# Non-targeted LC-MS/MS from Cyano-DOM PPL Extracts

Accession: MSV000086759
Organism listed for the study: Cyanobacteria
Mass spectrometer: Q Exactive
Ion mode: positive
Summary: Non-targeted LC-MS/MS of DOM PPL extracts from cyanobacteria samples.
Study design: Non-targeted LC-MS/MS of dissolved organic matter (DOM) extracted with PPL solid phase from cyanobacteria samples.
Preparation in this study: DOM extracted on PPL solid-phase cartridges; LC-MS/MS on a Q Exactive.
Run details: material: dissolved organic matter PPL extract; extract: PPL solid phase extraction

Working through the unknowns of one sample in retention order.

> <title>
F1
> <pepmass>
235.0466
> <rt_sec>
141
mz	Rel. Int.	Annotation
235.046	100	precursor
207.051	85	C8H7N4O3+ (loss of CO)
209.031	45	C7H5N4O4+ (loss of C2H2)
165.041	16	C6H5N4O2+ (loss of C3H2O2)
189.041	11	C8H5N4O2+ (loss of CH2O2)
181.035	11	C6H5N4O3+ (loss of C3H2O)
86.096	4
182.020	4	C6H4N3O4+ (loss of C3H3N)
217.037	4
153.102	3
218.111	3
208.036	3
193.035	3
Result: Likely formula C9H6N4O4 ([M+H]+, ion C9H7N4O4+). Likely class: Pteridines and derivatives. Estimated probability 0.80.
Chance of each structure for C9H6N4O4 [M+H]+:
  CC(=O)C(=O)c1cnc2[nH]c(=O)[nH]c(=O)c2n1 (in silico): 19%
  something else: 81%

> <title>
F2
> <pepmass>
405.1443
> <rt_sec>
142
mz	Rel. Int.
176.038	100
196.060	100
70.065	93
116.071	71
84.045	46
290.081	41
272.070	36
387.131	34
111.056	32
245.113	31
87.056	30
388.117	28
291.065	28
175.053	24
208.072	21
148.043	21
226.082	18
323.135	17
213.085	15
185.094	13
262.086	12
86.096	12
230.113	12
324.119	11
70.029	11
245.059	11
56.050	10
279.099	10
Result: Mass differences fit NH3 to 388.117. Candidate ion formulas, none certain: C15H25N4O7S+, score 0.76. The first would be C15H24N4O7S as [M+H]+. Under C15H25N4O7S+: fragment formulas: 388.117 C15H22N3O7S+, 324.119 C14H18N3O6+, 323.135 C14H19N4O5+, 291.065 C10H15N2O6S+, 290.081 C10H16N3O5S+, 279.099 C13H15N2O5+, 272.070 C10H14N3O4S+, 262.086 C9H16N3O4S+, 245.113 C10H17N2O5+, 245.059 C9H13N2O4S+, 230.113 C9H16N3O4+, 226.082 C9H12N3O4+, 208.072 C9H10N3O3+, 196.060 C9H10NO4+, 176.038 C6H10NO3S+, 175.053 C6H11N2O2S+, 148.043 C5H10NO2S+, 116.071 C5H10NO2+, 111.056 C5H7N2O+, 87.056 C3H7N2O+, 86.096 C5H12N+, 84.045 C4H6NO+, 70.065 C4H8N+, 70.029 C3H4NO+, 56.050 C3H6N+. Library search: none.

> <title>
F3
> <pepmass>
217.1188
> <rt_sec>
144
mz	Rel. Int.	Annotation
112.076	100	C6H10NO+
100.076	70	C5H10NO+
173.081	66	C8H13O4+ (loss of CH4N2)
155.070	62	C8H11O3+ (loss of CH6N2O)
98.060	55	C5H8NO+
111.044	45	C6H7O2+
199.109	21
161.092	18	C6H13N2O3+ (loss of C3H4O)
126.091	18	C7H12NO+ (loss of C2H5NO3)
189.123	17	C8H17N2O3+ (loss of CO)
175.108	15	C7H15N2O3+ (loss of C2H2O)
157.097	14	C7H13N2O2+ (loss of C2H4O2)
129.055	13	C6H9O3+ (loss of C3H8N2O)
84.081	13	C5H10N+
89.060	12	C4H9O2+
101.060	12	C5H9O2+
158.081	12	C7H12NO3+ (loss of C2H5NO)
99.044	11	C5H7O2+
83.049	11	C5H7O+
129.102	9	C6H13N2O+ (loss of C3H4O3)
70.065	9	C4H8N+
115.087	7	C5H11N2O+
171.113	6	C8H15N2O2+ (loss of CH2O2)
55.054	6	C4H7+
86.060	6	C4H8NO+
118.086	6	C5H12NO2+ (loss of C4H5NO2)
116.071	6	C5H10NO2+
142.123	5	C8H16NO+ (loss of CHNO3)
Result: [M+H]+ of C9H16N2O4; a weak lead is 2,5-Bis(acetylamino)pentanoic acid, CC(=O)NCCCC(NC(C)=O)C(=O)O or something close to it. Likely class: Carboxylic acids and derivatives. Estimated probability 0.60.
Chance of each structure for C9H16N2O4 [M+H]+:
  2,5-Bis(acetylamino)pentanoic acid, CC(=O)NCCCC(NC(C)=O)C(=O)O: 25%
  something else: 75%

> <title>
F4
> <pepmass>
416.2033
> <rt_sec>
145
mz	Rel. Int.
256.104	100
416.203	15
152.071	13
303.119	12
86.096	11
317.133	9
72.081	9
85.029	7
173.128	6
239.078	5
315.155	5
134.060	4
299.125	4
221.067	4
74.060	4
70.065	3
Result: Candidate ion formulas, none certain: C18H30N3O8+, score 0.64. The first would be C18H29N3O8 as [M+H]+. Under C18H30N3O8+: fragments: 317.133 C13H21N2O7+, 315.155 C14H23N2O6+, 303.119 C12H19N2O7+, 299.125 C13H19N2O6+, 256.104 C8H18NO8+, 173.128 C8H17N2O2+, 152.071 C8H10NO2+, 134.060 C8H8NO+, 86.096 C5H12N+, 85.029 C4H5O2+, 72.081 C4H10N+. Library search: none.

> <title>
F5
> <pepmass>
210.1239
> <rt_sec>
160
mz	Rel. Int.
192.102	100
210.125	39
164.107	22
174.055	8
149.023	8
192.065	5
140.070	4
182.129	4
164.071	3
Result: Tentative composition C10H16N3O2+. Another ion of the same compound would help confirm this. Much of the strong signal is not assigned to this ion.

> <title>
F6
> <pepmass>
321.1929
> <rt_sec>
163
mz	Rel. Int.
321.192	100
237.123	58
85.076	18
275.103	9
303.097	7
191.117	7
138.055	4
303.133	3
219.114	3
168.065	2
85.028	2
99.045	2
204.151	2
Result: Low-mass fragments fit 85.076 C4H9N2+. Candidate ion formulas, none certain: C16H25N4O3+, score 0.25. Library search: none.

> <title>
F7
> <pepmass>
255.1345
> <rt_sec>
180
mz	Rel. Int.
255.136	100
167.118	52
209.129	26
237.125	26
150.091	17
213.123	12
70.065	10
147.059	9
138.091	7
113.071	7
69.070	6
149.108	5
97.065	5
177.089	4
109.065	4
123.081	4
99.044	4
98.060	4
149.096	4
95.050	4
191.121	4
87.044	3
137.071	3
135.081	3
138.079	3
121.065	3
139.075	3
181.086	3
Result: Mass differences fit C2H2O to 213.123, CH2O2 to 209.129. Low-mass fragments fit 167.118 C9H15N2O+, 150.091 C9H12NO+, 149.108 C9H13N2+, 149.096 C10H13O+, 138.091 C8H12NO+, 137.071 C7H9N2O+, 135.081 C9H11O+, 123.081 C8H11O+, 121.065 C8H9O+, 113.071 C5H9N2O+, 109.065 C7H9O+, 99.044 C5H7O2+, 98.060 C5H8NO+, 97.065 C6H9O+, 95.050 C6H7O+, 87.044 C4H7O2+, 70.065 C4H8N+, 69.070 C5H9+. Commonly read as 70.065 (proline immonium), though other structures fit. Formula: undetermined. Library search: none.

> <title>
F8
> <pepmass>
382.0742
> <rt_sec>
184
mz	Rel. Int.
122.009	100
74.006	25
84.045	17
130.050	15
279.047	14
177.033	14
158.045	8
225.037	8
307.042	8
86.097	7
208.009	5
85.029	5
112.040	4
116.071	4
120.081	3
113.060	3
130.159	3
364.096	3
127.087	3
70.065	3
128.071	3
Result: Candidate ion formulas, none certain: C12H20N3O7S2+, score 0.75. The first would be C12H19N3O7S2 as [M+H]+. Under C12H20N3O7S2+: fragment formulas: 307.042 C10H15N2O5S2+, 279.047 C9H15N2O4S2+, 225.037 C6H13N2O3S2+, 208.009 C6H10NO3S2+, 177.033 C5H9N2O3S+, 158.045 C6H8NO4+, 130.050 C5H8NO3+, 116.071 C5H10NO2+, 112.040 C5H6NO2+, 86.097 C5H12N+, 85.029 C4H5O2+, 84.045 C4H6NO+, 74.006 C2H4NS+. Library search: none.

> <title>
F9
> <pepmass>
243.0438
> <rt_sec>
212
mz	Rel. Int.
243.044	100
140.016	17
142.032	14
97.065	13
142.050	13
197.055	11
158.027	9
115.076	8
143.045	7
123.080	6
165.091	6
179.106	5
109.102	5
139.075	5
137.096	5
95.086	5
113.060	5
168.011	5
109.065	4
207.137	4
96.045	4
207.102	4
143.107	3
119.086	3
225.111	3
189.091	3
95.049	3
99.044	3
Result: Mass differences fit C2H5NO2 to 168.011. Candidate ion formulas, none certain: C9H11N2O4S+, score 0.78. The first would be C9H10N2O4S as [M+H]+. Under C9H11N2O4S+: fragments: 197.055 C8H9N2O4+, 168.011 C7H6NO2S+, 158.027 C6H8NO2S+, 143.045 C5H7N2O3+, 142.050 C6H8NO3+, 142.032 C6H8NOS+, 140.016 C6H6NOS+, 139.075 C8H11O2+, 123.080 C8H11O+, 119.086 C9H11+, 115.076 C6H11O2+, 113.060 C6H9O2+, 109.065 C7H9O+, 99.044 C5H7O2+, 97.065 C6H9O+, 96.045 C5H6NO+, 95.086 C7H11+, 95.049 C6H7O+. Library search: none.

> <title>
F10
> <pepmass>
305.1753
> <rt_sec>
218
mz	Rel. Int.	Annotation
287.139	100
305.176	73	precursor
245.129	64
287.166	35
109.065	33	C7H9O+
257.060	26
81.070	25	C6H9+
247.134	25	C15H19O3+ (loss of C3H6O)
95.049	24	C6H7O+
107.086	24	C8H11+
131.085	23	C10H11+
259.137	23
93.070	22	C7H9+
97.065	22	C6H9O+
135.080	20	C9H11O+
123.080	20	C8H11O+
119.086	20	C9H11+
161.096	19	C11H13O+
95.086	19	C7H11+
145.101	18	C11H13+
159.117	18	C12H15+
269.154	18	C18H21O2+ (loss of 2 H2O)
126.055	17
105.070	17	C8H9+
115.076	17	C6H11O2+
171.116	16	C13H15+
147.081	16	C10H11O+
99.044	16	C5H7O2+
Result: Tentative composition C18H25O4+. Estimated probability 0.87.

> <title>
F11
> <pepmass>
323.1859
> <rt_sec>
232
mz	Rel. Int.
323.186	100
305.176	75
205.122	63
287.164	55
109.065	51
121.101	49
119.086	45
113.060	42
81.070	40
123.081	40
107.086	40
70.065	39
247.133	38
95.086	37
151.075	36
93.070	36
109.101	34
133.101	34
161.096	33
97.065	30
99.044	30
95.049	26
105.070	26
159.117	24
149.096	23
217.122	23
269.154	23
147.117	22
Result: Mass differences fit H2O to 305.176, 2 H2O to 287.164, 3 H2O to 269.154. Low-mass fragments fit 159.117 C12H15+, 149.096 C10H13O+, 147.117 C11H15+, 133.101 C10H13+, 123.081 C8H11O+, 121.101 C9H13+, 119.086 C9H11+, 113.060 C6H9O2+, 109.101 C8H13+, 109.065 C7H9O+, 107.086 C8H11+, 105.070 C8H9+, 99.044 C5H7O2+, 97.065 C6H9O+, 95.086 C7H11+, 95.049 C6H7O+, 93.070 C7H9+, 81.070 C6H9+, 70.065 C4H8N+. Commonly read as 70.065 (proline immonium), though other structures fit. Formula: undetermined. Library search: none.

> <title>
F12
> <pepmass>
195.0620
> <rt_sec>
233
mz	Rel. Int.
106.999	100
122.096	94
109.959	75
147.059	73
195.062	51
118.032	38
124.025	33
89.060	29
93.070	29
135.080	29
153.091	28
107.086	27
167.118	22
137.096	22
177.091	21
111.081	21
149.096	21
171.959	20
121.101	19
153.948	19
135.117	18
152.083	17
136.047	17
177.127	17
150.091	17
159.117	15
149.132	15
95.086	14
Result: Likely formula C6H14N2OS2 ([M+H]+, ion C6H15N2OS2+).

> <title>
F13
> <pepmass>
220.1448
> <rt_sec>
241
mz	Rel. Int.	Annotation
152.107	100	C9H14NO+ (loss of C3H4N2)
220.144	64	precursor
110.060	40	C6H8NO+
161.096	16	C11H13O+ (loss of CH5N3)
123.092	13	C7H11N2+ (loss of C5H7NO)
161.060	5
159.044	5
179.106	4
158.060	4
176.071	4
Result: Likely formula C12H17N3O ([M+H]+, ion C12H18N3O+). Estimated probability 0.84.

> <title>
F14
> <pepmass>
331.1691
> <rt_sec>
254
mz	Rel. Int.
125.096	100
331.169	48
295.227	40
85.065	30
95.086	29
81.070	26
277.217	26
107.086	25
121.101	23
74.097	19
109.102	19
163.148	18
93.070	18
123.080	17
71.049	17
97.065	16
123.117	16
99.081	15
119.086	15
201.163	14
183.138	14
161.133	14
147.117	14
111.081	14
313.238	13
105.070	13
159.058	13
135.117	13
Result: Low-mass fragments fit 163.148 C12H19+, 161.133 C12H17+, 147.117 C11H15+, 135.117 C10H15+, 125.096 C8H13O+, 123.117 C9H15+, 123.080 C8H11O+, 121.101 C9H13+, 119.086 C9H11+, 111.081 C7H11O+, 109.102 C8H13+, 107.086 C8H11+, 105.070 C8H9+, 99.081 C6H11O+, 97.065 C6H9O+, 95.086 C7H11+, 93.070 C7H9+, 85.065 C5H9O+, 81.070 C6H9+, 74.097 C4H12N+, 71.049 C4H7O+. Formula: undetermined. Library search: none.

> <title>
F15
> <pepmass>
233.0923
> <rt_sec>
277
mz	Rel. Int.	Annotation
189.102	100	C11H13N2O+ (loss of CO2)
233.093	71	precursor
156.102	49
205.097	36	C11H13N2O2+ (loss of CO)
187.086	26	C11H11N2O+ (loss of CH2O2)
57.070	18	C4H9+
149.074	15
175.112	8
132.048	8
215.143	7
111.044	7	C6H7O2+
161.107	7	C10H13N2+ (loss of C2O3)
86.097	6
85.065	6	C5H9O+
173.132	5
159.092	5	C10H11N2+ (loss of C2H2O3)
157.101	5
105.070	5	C8H9+
119.086	4	C9H11+
159.117	4
145.101	4	C11H13+ (loss of CN2O3)
133.101	4
173.096	4
197.132	4
81.070	4
95.086	3
107.086	3
121.101	3
Result: Likely formula C12H12N2O3 ([M+H]+, ion C12H13N2O3+). Estimated probability 0.81.
Chance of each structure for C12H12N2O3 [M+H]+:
  4,6,7-trimethyl-3-oxoquinoxaline-2-carboxylic acid, Cc1cc2nc(C(=O)O)c(=O)n(C)c2cc1C: 22%
  2-(6,7-dimethyl-3-oxo-4H-quinoxalin-2-yl)acetic acid, Cc1cc2nc(CC(=O)O)c(=O)[nH]c2cc1C: 7%
  something else: 71%

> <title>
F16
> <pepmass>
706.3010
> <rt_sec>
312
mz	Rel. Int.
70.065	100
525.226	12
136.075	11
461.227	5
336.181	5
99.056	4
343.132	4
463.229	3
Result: Low-mass fragments fit 70.065 C4H8N+. Commonly read as 70.065 (proline immonium), though other structures fit. Candidate ion formulas, none certain: C34H48N3O11S+, score 0.11. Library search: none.

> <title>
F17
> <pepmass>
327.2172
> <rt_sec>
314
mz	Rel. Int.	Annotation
291.195	100	C18H27O3+ (loss of 2 H2O)
74.096	86
95.086	58	C7H11+
309.206	54	C18H29O4+ (loss of H2O)
93.070	48	C7H9+
273.185	47	C18H25O2+ (loss of 3 H2O)
99.081	46	C6H11O+
131.085	44	C10H11+
98.984	42
155.107	40	C9H15O2+
109.101	38	C8H13+
81.070	37	C6H9+
123.080	35	C8H11O+
121.101	34	C9H13+
107.086	34	C8H11+
245.190	32	C17H25O+ (loss of CH6O4)
97.065	32	C6H9O+
177.091	31	C11H13O2+
71.086	30	C5H11+
125.096	28	C8H13O+
119.086	28	C9H11+
109.065	27	C7H9O+
137.096	26	C9H13O+
149.096	26	C10H13O+
95.049	26	C6H7O+
69.070	25	C5H9+
327.216	24	precursor
151.112	24	C10H15O+
Result: Likely formula C18H30O5 ([M+H]+, ion C18H31O5+). Estimated probability 0.84.

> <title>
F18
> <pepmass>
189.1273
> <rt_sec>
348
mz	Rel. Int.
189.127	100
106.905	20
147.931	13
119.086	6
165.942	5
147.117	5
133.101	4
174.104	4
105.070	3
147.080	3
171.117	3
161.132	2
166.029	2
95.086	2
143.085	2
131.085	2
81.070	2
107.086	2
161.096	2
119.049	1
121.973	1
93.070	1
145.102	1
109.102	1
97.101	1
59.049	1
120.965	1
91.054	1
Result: Tentative composition C13H17O+.
